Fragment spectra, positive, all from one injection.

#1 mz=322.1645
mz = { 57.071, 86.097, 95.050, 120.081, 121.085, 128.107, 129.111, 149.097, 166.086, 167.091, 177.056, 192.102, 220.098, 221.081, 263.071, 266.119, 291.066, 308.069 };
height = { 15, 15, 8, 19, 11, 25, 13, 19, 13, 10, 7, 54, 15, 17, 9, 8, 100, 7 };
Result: By mass alone: 149.097 C10H13O+, 128.107 C7H14NO+, 120.081 C8H10N+, 95.050 C6H7O+, 86.097 C5H12N+. Possible markers: 120.081 (phenylalanine immonium), 86.097 (leucine or isoleucine immonium). No formula scored well. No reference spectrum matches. Observed at 615 s.

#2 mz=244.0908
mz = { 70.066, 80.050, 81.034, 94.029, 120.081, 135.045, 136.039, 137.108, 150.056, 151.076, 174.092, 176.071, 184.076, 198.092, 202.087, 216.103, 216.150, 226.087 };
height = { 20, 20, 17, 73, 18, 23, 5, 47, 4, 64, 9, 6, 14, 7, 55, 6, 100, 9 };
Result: By mass alone: 80.050 C5H6N+. No formula scored well. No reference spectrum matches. Observed at 615 s.

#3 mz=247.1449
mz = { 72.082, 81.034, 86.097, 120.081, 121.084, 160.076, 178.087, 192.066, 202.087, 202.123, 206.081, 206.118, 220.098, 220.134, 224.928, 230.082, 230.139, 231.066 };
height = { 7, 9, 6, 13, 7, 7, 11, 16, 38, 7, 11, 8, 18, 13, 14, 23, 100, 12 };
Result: Best ion formula, uncertain: C14H19N2O2+. Another ion of the same compound would help confirm this. Observed at 615 s.

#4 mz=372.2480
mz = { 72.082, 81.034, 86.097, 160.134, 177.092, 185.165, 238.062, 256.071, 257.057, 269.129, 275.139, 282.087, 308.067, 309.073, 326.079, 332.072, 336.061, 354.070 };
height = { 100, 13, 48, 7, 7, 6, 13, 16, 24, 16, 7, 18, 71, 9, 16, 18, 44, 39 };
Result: Best ion formula, uncertain: C18H34N3O5+. Some main peaks are unassigned, so the spectrum may be mixed. Observed at 615 s.

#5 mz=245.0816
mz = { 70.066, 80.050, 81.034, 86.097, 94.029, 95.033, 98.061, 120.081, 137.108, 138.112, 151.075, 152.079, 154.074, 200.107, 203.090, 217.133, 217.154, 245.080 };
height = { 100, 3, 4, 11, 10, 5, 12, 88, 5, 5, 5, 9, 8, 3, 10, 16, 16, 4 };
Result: By mass alone: 98.061 C5H8NO+, 94.029 C5H4NO+, 86.097 C5H12N+, 70.066 C4H8N+. Possible markers: 70.066 (proline immonium). No formula scored well. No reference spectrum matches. Observed at 615 s.

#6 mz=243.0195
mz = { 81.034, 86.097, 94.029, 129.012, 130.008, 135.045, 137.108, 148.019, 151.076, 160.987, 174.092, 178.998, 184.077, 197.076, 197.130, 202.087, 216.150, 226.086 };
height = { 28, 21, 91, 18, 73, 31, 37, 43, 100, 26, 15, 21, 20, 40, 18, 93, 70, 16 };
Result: By mass alone: 94.029 C5H4NO+. No formula scored well. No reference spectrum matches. Observed at 615 s.

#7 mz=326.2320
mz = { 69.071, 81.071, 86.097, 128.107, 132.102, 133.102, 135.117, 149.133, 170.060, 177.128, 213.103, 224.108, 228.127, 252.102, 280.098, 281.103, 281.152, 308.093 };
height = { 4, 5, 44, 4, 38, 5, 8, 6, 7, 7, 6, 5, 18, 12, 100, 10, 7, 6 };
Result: Best ion formula, uncertain: C18H32NO4+. Some main peaks are unassigned, so the spectrum may be mixed. Observed at 615 s.

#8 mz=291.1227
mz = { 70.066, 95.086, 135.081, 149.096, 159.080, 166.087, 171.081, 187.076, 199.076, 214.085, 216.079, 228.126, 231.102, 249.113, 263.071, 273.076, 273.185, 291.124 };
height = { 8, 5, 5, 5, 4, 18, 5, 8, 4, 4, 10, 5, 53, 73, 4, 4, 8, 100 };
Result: Precursor loses C2H2O to 249.113, C2H4O2 to 231.102. By mass alone: 149.096 C10H13O+, 135.081 C9H11O+, 95.086 C7H11+, 70.066 C4H8N+. No formula scored well. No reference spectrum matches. Observed at 616 s.

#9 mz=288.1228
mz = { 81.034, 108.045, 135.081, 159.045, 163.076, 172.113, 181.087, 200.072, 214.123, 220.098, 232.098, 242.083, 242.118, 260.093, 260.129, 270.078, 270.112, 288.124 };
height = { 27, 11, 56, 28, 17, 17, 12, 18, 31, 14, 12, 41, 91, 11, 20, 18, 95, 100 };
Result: Ion formula C16H18NO4+; adduct and structure open. (p = 1.00). Observed at 616 s.
Peaks: 81.034 C5H5O+; 108.045 C6H6NO+; 135.081 C9H11O+; 159.045 C10H7O2+; 163.076 C10H11O2+; 172.113 C12H14N+; 181.087 C10H13O3+; 200.072 C12H10NO2+; 214.123 C14H16NO+; 220.098 C12H14NO3+; 232.098 C13H14NO3+; 242.083 C14H12NO3+; 242.118 C15H16NO2+; 260.093 C14H14NO4+; 260.129 C15H18NO3+; 288.124 C16H18NO4+ precursor

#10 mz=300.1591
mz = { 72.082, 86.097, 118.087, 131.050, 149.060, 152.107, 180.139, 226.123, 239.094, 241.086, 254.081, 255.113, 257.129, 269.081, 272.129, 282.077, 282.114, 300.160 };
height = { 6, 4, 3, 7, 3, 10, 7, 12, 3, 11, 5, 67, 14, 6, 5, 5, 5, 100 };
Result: Precursor loses C3H9N to 241.086. By mass alone: 152.107 C9H14NO+, 86.097 C5H12N+, 72.082 C4H10N+. No formula scored well. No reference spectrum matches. Observed at 616 s.

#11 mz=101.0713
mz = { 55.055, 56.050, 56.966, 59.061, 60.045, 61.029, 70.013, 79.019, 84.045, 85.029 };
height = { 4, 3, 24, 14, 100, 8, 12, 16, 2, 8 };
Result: Best ion formula, uncertain: C4H9N2O+. The call may need more than this one scan. (p = 0.70). Observed at 616 s.
Peaks: 59.061 C2H7N2+; 60.045 C2H6NO+

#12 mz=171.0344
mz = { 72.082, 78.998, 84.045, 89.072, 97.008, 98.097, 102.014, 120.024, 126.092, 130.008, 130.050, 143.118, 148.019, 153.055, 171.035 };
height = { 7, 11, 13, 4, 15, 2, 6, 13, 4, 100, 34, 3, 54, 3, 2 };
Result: By mass alone: 84.045 C4H6NO+. No formula scored well. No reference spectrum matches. Observed at 616 s.

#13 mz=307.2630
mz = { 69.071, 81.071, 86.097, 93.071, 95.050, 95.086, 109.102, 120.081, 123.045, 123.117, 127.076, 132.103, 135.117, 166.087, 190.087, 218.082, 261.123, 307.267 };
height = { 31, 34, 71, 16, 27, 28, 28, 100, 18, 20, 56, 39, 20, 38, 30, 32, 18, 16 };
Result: By mass alone: 135.117 C10H15+, 127.076 C7H11O2+, 123.117 C9H15+, 123.045 C7H7O2+, 109.102 C8H13+, 95.086 C7H11+, 95.050 C6H7O+, 93.071 C7H9+, 86.097 C5H12N+. Possible markers: 86.097 (leucine or isoleucine immonium). No formula scored well. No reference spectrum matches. Observed at 617 s.

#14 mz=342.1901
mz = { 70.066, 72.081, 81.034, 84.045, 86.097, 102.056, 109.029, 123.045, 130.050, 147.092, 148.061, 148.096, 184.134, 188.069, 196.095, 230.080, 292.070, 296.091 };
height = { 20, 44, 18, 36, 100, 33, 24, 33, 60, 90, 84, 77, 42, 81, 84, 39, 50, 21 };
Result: C17H28NO6+; most likely C17H27NO6 as [M+H]+. No structure assigned. (p = 0.85). Observed at 617 s.
Peaks: 70.066 C4H8N+; 72.081 C4H10N+; 81.034 C5H5O+; 84.045 C4H6NO+; 86.097 C5H12N+; 102.056 C4H8NO2+; 109.029 C6H5O2+; 123.045 C7H7O2+; 130.050 C5H8NO3+; 148.061 C5H10NO4+; 184.134 C10H18NO2+; 230.080 C10H14O6+•

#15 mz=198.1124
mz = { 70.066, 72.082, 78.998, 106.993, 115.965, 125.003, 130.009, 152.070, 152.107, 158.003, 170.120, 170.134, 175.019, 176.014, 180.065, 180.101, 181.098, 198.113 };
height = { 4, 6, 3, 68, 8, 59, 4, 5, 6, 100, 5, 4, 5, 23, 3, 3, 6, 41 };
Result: Best ion formula, uncertain: C10H16NO3+. The call may need more than this one scan. Some main peaks are unassigned, so the spectrum may be mixed. Observed at 617 s.

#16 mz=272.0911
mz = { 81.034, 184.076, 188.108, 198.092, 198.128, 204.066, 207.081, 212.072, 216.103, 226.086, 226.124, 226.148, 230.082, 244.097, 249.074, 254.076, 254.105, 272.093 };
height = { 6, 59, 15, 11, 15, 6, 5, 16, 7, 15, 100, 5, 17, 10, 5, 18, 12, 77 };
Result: Precursor loses C2H2O to 230.082, CH2O2 to 226.086, C2H4O2 to 212.072, C2H2O3 to 198.092. By mass alone: 81.034 C5H5O+. No formula scored well. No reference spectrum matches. Observed at 617 s.

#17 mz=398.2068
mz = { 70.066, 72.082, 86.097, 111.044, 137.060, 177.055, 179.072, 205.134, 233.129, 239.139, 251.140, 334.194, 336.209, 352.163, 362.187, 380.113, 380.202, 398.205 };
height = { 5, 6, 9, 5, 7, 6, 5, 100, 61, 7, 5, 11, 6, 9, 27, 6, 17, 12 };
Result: C22H28N3O4+; most likely C22H27N3O4 as [M+H]+. No structure assigned. (p = 0.79). Observed at 617 s.
Peaks: 70.066 C4H8N+; 72.082 C4H10N+; 86.097 C5H12N+; 111.044 C6H7O2+; 137.060 C8H9O2+; 177.055 C10H9O3+; 205.134 C12H17N2O+; 233.129 C13H17N2O2+; 239.139 C12H19N2O3+; 251.140 C13H19N2O3+; 336.209 C21H26N3O+; 362.187 C22H24N3O2+; 398.205 C22H28N3O4+ precursor

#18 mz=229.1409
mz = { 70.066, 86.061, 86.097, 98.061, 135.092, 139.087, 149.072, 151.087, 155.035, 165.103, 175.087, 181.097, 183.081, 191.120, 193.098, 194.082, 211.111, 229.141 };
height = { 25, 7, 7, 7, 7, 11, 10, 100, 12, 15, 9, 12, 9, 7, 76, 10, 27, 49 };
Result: By mass alone: 135.092 C8H11N2+. No formula scored well. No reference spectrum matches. Observed at 618 s.

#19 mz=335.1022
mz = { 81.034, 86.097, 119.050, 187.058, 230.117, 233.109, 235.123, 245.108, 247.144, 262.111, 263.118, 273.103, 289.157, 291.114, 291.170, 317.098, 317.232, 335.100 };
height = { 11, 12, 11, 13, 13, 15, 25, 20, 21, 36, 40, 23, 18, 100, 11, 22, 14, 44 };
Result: Likely metal adduct ion. (p = 0.56). Observed at 618 s.

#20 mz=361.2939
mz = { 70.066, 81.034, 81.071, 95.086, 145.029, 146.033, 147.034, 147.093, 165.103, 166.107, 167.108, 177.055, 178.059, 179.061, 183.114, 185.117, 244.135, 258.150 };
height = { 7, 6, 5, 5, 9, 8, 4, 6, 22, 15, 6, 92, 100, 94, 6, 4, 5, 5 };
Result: By mass alone: 147.093 C9H11N2+, 95.086 C7H11+, 81.071 C6H9+, 81.034 C5H5O+, 70.066 C4H8N+. No formula scored well. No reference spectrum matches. Observed at 618 s.

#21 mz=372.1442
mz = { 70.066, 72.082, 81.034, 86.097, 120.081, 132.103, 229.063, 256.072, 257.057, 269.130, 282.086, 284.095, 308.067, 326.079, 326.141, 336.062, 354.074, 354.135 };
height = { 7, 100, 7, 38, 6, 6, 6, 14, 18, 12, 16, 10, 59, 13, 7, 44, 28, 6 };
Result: Best ion formula, uncertain: C20H22NO6+. Observed at 619 s.

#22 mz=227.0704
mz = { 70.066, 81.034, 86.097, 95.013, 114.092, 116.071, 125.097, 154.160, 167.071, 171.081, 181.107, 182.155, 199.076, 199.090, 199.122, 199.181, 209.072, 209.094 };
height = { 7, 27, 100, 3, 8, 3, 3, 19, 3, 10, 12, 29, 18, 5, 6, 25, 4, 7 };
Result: Precursor loses CO to 199.076. By mass alone: 86.097 C5H12N+, 81.034 C5H5O+, 70.066 C4H8N+. Possible markers: 86.097 (leucine or isoleucine immonium). No formula scored well. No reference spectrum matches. Observed at 619 s.

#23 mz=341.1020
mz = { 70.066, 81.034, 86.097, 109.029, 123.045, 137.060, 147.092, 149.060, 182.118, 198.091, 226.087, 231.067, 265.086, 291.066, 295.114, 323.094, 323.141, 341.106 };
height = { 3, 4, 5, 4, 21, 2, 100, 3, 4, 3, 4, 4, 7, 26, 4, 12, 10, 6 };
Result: Precursor loses H2O to 323.094. By mass alone: 147.092 C9H11N2+, 123.045 C7H7O2+. No formula scored well. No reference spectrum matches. Observed at 619 s.

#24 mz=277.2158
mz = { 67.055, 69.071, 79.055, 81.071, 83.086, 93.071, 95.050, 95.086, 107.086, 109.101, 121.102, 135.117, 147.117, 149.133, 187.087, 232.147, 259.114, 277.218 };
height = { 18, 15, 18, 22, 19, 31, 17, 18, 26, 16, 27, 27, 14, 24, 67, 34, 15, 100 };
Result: By mass alone: 147.117 C11H15+, 135.117 C10H15+, 121.102 C9H13+, 109.101 C8H13+, 107.086 C8H11+, 95.086 C7H11+, 95.050 C6H7O+, 93.071 C7H9+, 83.086 C6H11+, 81.071 C6H9+, 79.055 C6H7+, 69.071 C5H9+, 67.055 C5H7+. No formula scored well. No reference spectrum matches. Observed at 619 s.

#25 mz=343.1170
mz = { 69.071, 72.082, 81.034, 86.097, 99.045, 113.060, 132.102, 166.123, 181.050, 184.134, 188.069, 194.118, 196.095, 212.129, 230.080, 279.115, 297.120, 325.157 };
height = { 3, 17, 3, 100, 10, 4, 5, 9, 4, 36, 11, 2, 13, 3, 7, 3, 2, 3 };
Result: By mass alone: 166.123 C10H16NO+, 132.102 C6H14NO2+, 99.045 C5H7O2+, 86.097 C5H12N+, 72.082 C4H10N+. Possible markers: 86.097 (leucine or isoleucine immonium). No formula scored well. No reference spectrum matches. Observed at 619 s.

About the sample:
Source given for the study: cereal vinegar sediment (food)
Mass spectrometer: Q Exactive HF-X
Preparation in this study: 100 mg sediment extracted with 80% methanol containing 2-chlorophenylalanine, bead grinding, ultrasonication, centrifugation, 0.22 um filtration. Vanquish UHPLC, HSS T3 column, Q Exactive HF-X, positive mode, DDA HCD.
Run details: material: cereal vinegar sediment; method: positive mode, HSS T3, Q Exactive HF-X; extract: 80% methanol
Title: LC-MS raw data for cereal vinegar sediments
